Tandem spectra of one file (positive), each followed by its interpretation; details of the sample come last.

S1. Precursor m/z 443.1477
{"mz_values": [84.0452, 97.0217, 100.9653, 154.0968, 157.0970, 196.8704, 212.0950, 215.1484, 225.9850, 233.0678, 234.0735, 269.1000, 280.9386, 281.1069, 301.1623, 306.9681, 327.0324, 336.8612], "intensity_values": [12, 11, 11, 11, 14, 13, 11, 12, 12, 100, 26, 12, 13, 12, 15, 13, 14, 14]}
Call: Fragments with one fitting formula: 84.0452 C4H6NO+. No confident formula. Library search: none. Retention 2.7 min.

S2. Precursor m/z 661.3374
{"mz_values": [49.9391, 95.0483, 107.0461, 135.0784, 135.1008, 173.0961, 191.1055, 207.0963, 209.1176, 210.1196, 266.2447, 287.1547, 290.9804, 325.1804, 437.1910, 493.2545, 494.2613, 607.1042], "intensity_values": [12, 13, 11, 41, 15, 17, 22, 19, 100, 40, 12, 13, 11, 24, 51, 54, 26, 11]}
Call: Tentative composition C39H49O9+. Confidence 0.57. Retention 6.2 min.
Assigned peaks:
95.0483 C6H7O+
135.1008 C6H15O3+
173.0961 C12H13O+
191.1055 C12H15O2+
209.1176 C12H17O3+
325.1804 C21H25O3+
493.2545 C30H37O6+
494.2613 C37H34O+•
Structure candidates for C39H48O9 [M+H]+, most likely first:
CC(C)(c1ccc(OCC(O)CO)cc1)c1ccc(OCC(O)COc2ccc(C(C)(C)c3ccc(OCC(O)CO)cc3)cc2)cc1 20%
COC(O)COc1ccc(C(C)(C)c2ccc(OCC(O)COc3ccc(C(C)(C)c4ccc(OCC(O)OC)cc4)cc3)cc2)cc1 7%
C=C(C)C(=O)OCC(O)COc1c(C)cc(C)cc1Cc1cc(C)cc(Cc2cc(C)cc(C)c2O)c1OCC(O)COC(=O)C(=C)C 5%
C=C(C)C(=O)OCC(O)COc1c(C)cc(C)cc1Cc1cc(C)cc(Cc2cc(C)cc(C)c2OCC(O)COC(=O)C(=C)C)c1O 4%
other 64%

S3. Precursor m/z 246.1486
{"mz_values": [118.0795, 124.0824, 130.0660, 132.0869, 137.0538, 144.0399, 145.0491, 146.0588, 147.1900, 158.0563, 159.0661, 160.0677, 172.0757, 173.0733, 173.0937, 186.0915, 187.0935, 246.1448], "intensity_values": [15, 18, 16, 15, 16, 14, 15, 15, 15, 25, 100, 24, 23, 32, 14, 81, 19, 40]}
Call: Ion C15H20NO2+, likely [M+H]+ of C15H19NO2; structure open. Some main peaks are unassigned, so the spectrum may be mixed. Retention 5.1 min.

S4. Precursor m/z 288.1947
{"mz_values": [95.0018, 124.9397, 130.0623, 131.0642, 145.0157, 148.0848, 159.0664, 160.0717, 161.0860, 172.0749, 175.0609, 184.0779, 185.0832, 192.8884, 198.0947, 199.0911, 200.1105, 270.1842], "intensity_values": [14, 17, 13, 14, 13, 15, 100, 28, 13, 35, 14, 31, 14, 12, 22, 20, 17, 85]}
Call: Tentative composition C18H26NO2+. Some main peaks are unassigned, so the spectrum may be mixed. Retention 5.3 min.

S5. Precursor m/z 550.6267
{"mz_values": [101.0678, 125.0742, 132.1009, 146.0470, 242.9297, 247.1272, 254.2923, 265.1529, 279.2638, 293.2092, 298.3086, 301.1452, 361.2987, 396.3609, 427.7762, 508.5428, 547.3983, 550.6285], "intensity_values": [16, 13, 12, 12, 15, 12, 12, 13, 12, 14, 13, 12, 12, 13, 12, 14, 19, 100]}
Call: Tentative composition C38H80N+. This scan alone may not settle the call. Some main peaks are unassigned, so the spectrum may be mixed. Retention 9.8 min.

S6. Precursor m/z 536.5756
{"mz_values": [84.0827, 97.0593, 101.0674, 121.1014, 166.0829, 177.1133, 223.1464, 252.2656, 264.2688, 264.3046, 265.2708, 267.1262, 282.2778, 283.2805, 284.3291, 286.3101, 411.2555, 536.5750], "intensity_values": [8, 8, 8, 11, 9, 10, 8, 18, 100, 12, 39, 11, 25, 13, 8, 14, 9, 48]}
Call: Tentative composition C36H74NO+. Confidence 0.54. Retention 9.8 min.
Assigned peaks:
121.1014 C9H13+
264.2688 C18H34N+
282.2778 C18H36NO+
284.3291 C19H42N+
286.3101 C18H40NO+
536.5750 precursor

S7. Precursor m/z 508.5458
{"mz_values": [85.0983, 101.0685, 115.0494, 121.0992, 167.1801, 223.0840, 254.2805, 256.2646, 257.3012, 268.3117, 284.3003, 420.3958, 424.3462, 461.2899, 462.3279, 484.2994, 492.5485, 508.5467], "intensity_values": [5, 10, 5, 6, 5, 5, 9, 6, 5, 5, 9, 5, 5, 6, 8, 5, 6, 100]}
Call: Tentative composition C34H70NO+. This scan alone may not settle the call. Retention 9.5 min.

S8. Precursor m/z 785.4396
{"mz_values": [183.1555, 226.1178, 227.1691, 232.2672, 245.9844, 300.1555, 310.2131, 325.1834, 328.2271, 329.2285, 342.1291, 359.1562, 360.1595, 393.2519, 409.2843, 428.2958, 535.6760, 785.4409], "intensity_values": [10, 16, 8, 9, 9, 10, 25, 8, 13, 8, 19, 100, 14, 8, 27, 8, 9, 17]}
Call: Ion C35H61N8O12+, likely [M+H]+ of C35H60N8O12; structure open. This scan alone may not settle the call. Confidence 0.90. Retention 3.4 min.
Assigned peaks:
226.1178 C10H16N3O3+
310.2131 C16H28N3O3+
328.2271 C21H30NO2+
329.2285 C14H29N6O3+
785.4409 precursor

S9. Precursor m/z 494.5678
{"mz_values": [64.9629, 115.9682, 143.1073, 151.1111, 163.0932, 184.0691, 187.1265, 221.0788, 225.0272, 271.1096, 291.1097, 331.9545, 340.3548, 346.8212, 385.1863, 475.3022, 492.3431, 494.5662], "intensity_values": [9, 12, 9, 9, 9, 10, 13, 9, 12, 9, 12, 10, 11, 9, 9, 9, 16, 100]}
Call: Tentative composition C34H72N+. This scan alone may not settle the call. Retention 8.9 min.

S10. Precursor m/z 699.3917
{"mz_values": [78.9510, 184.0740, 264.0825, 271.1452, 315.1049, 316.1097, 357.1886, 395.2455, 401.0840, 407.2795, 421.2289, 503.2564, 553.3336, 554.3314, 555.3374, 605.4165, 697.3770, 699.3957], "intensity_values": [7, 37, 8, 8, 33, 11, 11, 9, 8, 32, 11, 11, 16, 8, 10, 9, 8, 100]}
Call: Losses from the precursor: C6H10O4 to 553.3336. No confident formula. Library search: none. Retention 7.4 min.

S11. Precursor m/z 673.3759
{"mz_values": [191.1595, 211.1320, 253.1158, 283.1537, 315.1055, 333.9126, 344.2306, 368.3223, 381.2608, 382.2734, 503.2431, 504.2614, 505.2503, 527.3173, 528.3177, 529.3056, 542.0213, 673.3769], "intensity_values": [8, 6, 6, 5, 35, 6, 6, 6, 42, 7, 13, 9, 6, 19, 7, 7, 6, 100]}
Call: Tentative composition C32H58NaO13+. Class: Fatty Acyls. Confidence 0.57. Retention 7.0 min.
Assigned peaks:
211.1320 C12H19O3+
283.1537 C15H23O5+
344.2306 C20H33NaO3+•
382.2734 C22H38O5+•
503.2431 C22H40NaO11+
527.3173 C26H48NaO9+
673.3769 precursor
Structure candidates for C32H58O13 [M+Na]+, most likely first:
Rha-Rha-C10-C10, CCCCCCCC(CC(=O)O)OC(=O)CC(CCCCCCC)OC1OC(C)C(O)C(O)C1OC1OC(C)C(O)C(O)C1O 38%
CCCCCCCC(CC(=O)O)OC(=O)CC(CCCCCCC)OC1OC(C)C(O)C(OC2OC(C)C(O)C(O)C2O)C1O 4%
CCCCCC(C)C(CC(=O)O)OC(=O)CC(OC1OC(C)C(O)C(O)C1OC1OC(C)C(O)C(O)C1O)C(C)CCCCC 3%
other 55%

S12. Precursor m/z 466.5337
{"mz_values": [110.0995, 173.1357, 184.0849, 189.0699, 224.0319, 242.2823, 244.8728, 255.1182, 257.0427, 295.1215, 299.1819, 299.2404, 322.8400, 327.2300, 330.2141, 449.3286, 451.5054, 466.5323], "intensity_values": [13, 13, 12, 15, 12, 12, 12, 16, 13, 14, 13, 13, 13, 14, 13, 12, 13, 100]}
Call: Tentative composition C32H68N+. Some main peaks are unassigned, so the spectrum may be mixed. Retention 8.5 min.

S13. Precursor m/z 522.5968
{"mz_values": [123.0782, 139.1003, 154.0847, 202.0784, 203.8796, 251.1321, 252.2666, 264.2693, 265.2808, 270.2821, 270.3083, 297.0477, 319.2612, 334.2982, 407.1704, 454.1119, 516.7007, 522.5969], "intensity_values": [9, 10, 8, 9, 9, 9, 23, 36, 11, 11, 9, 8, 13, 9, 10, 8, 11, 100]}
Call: Tentative composition C36H76N+. Retention 8.9 min.

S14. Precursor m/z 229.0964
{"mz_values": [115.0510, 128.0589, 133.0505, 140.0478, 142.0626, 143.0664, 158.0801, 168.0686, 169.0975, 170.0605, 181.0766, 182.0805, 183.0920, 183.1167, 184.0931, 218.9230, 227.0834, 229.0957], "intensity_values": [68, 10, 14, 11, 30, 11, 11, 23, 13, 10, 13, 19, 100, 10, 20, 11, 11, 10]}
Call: The ion is C13H13N2O2+. This scan alone may not settle the call. Confidence 0.96. Retention 3.2 min.
Assigned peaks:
115.0510 C4H7N2O2+
168.0686 C11H8N2+•
170.0605 C11H8NO+ (loss of C2H5NO)
181.0766 C12H9N2+ (loss of CH4O2)
183.0920 C12H11N2+ (loss of CH2O2)
229.0957 precursor

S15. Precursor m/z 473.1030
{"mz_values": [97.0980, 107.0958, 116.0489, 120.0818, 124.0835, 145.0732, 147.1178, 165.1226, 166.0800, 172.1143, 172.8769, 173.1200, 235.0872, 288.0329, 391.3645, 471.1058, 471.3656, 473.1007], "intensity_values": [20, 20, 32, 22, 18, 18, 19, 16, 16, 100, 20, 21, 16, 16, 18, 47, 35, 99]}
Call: Fragments with one fitting formula: 165.1226 C6H17N2O3+, 147.1178 C11H15+, 120.0818 C8H10N+, 116.0489 C8H6N+. No confident formula. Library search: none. Retention 9.7 min.

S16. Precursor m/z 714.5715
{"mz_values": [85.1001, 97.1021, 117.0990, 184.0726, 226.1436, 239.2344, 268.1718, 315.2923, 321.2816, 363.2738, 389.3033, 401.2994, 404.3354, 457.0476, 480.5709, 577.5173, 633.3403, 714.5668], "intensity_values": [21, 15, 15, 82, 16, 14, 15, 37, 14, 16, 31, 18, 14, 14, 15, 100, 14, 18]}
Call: Fragments with one fitting formula: 97.1021 C7H13+, 85.1001 C6H13+. No confident formula. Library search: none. Retention 9.3 min.

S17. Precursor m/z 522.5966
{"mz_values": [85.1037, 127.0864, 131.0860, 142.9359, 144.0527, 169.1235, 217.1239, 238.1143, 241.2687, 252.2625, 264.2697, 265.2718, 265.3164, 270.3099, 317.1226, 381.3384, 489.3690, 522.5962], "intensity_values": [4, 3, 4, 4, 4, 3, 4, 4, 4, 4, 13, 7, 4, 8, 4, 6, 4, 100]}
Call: Tentative composition C36H76N+. Retention 9.2 min.

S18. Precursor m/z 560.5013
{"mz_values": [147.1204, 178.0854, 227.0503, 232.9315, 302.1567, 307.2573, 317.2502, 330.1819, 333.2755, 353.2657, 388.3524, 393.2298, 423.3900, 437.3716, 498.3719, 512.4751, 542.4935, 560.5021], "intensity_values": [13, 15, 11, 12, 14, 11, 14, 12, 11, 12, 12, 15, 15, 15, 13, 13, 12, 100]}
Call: The ion is C34H67NNaO3+. This ion alone may not settle the call. Retention 9.1 min.

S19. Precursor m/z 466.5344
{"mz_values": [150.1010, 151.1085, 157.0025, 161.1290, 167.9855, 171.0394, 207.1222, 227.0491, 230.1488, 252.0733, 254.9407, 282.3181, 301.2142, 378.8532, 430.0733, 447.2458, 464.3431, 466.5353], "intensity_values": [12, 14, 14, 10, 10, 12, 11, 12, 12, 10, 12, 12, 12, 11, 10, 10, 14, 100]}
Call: Tentative composition C32H68N+. Some main peaks are unassigned, so the spectrum may be mixed. Retention 8.9 min.

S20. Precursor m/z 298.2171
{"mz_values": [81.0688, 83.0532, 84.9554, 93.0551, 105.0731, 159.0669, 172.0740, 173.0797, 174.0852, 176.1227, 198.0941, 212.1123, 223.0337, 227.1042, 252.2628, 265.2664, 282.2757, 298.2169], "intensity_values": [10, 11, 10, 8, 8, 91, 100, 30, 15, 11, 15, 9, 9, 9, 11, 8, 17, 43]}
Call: Ion C20H28NO+, likely [M+H]+ of C20H27NO; structure open. Some main peaks are unassigned, so the spectrum may be mixed. Retention 6.6 min.

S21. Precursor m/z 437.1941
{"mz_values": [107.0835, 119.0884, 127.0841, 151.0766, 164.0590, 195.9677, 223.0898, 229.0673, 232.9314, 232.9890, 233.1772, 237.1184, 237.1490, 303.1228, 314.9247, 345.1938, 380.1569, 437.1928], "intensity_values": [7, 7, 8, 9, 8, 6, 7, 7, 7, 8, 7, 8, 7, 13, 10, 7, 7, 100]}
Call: Tentative composition C24H30NaO6+. This scan alone may not settle the call. Retention 6.2 min.

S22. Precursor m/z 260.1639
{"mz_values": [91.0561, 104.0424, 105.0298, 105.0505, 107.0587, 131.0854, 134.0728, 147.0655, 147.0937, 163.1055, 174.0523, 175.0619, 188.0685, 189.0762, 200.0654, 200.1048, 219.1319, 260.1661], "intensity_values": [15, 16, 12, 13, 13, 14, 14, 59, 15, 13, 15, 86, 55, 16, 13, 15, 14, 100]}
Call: The ion is C16H22NO2+. This scan alone may not settle the call. Some main peaks are unassigned, so the spectrum may be mixed. Retention 9.4 min.

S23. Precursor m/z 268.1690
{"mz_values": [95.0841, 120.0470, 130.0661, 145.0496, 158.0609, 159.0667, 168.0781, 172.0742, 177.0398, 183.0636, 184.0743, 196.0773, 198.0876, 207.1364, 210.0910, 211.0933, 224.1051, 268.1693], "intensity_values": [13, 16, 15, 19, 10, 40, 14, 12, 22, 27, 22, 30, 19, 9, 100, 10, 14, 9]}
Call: Ion C18H22NO+, likely [M+H]+ of C18H21NO; structure open. Confidence 0.81. Retention 6.0 min.
Assigned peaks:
130.0661 C9H8N+
158.0609 C10H8NO+
159.0667 C10H9NO+•
172.0742 C11H10NO+ (loss of C7H12)
184.0743 C12H10NO+ (loss of C6H12)
210.0910 C14H12NO+ (loss of C4H10)
224.1051 C15H14NO+ (loss of C3H8)
268.1693 precursor

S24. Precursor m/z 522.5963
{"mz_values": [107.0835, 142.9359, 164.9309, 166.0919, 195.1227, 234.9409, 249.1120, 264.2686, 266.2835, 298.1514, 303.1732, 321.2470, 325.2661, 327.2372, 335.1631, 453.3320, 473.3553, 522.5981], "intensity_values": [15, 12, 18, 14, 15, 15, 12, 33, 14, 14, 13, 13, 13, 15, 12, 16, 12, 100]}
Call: Tentative composition C36H76N+. Some main peaks are unassigned, so the spectrum may be mixed. Retention 8.4 min.

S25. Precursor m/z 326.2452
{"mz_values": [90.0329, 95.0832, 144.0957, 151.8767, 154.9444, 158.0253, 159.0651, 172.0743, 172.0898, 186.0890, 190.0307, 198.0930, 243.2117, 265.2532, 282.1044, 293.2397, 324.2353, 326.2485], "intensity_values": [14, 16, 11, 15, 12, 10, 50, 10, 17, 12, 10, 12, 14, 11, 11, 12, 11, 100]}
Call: The ion is C22H32NO+. This scan alone may not settle the call. Retention 7.3 min.

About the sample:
Source: Pseudomonas aeruginosa
Acquired on: maXis
Study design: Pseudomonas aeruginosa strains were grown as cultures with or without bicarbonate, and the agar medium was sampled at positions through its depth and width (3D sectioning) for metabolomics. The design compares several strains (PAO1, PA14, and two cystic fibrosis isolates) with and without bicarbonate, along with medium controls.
Sample: strain: PAO1; treatment: bicarbonate
Title: Bicarbonate and Pseudomonas 3D
Repository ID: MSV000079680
